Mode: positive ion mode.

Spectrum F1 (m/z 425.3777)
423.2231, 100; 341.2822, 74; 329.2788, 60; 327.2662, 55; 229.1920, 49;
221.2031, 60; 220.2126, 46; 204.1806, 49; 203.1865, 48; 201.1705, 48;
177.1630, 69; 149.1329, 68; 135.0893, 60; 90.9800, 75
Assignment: Ion formula probably C30H49O+. Much of the strong signal is not assigned to this ion. Retention 9.3 min.

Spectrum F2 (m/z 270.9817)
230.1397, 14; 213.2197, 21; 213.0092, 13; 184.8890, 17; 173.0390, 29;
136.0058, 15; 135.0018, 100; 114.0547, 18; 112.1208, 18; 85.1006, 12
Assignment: Unknown. Retention 10.2 min.

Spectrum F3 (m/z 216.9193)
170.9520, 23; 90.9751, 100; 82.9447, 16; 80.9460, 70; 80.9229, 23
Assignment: Likely inorganic or metal-containing ion. (p = 0.65). Retention 10.2 min.

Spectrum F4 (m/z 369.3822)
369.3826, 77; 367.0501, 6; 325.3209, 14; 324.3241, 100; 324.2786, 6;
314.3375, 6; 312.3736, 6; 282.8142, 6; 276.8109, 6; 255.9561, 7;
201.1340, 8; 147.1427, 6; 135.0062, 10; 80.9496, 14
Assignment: Precursor loses C2H7N to 324.3241. Ranked ion formulas (unconfirmed): C23H49N2O+ (29% of fragment height). Retention 10.0 min.

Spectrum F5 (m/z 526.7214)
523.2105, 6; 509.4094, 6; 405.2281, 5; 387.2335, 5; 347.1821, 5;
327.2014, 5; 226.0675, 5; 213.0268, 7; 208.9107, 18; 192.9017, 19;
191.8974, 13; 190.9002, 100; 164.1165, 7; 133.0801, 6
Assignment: Likely inorganic or metal-containing ion. (p = 0.80). Retention 9.6 min.

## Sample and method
Organism: Homo sapiens
MS platform: maXis impact HD
Study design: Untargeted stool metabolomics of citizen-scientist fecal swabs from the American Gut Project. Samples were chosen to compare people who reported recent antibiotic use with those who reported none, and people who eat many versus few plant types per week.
Extract: 90% ethanol-water
Material: stool (fecal swab)
Method: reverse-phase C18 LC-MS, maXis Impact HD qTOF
Project: American Gut Phase 1 - Metabolomics
Accession: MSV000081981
